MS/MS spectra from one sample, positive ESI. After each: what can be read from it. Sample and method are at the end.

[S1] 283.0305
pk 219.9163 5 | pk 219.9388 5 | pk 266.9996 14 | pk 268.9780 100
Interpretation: Reads as inorganic or metal-containing ion. tR 396 s.

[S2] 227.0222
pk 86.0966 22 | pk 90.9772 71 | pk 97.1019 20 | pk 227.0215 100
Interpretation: Reads as inorganic or metal-containing ion. A better scan would help confirm this. tR 404 s.

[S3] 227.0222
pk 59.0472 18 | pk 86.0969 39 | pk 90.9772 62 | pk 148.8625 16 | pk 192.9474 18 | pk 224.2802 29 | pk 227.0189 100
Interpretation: Reads as inorganic or metal-containing ion. A better scan would help confirm this. tR 398 s.

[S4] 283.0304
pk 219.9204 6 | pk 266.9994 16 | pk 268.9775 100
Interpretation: Reads as inorganic or metal-containing ion. tR 402 s.

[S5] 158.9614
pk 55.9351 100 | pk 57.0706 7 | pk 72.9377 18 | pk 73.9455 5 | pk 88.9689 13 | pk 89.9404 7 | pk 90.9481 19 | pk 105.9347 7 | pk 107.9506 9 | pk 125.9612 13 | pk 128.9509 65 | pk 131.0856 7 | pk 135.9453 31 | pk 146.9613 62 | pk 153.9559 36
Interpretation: Reads as inorganic or metal-containing ion. tR 399 s.

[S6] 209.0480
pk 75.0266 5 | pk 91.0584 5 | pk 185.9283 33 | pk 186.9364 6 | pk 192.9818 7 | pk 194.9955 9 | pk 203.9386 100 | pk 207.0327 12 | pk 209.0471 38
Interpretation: Reads as inorganic or metal-containing ion. tR 404 s.

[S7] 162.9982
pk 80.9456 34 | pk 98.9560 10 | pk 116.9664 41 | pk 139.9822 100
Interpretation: Reads as inorganic or metal-containing ion. tR 398 s.

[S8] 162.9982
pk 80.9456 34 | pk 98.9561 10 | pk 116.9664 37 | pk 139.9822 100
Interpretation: Reads as inorganic or metal-containing ion. tR 404 s.

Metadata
Sample origin: Trichormus variabilis ATCC 29413
Acquired on: Q Exactive HF
Run details: method: C18 reverse phase, positive ESI, Q Exactive HF
Project: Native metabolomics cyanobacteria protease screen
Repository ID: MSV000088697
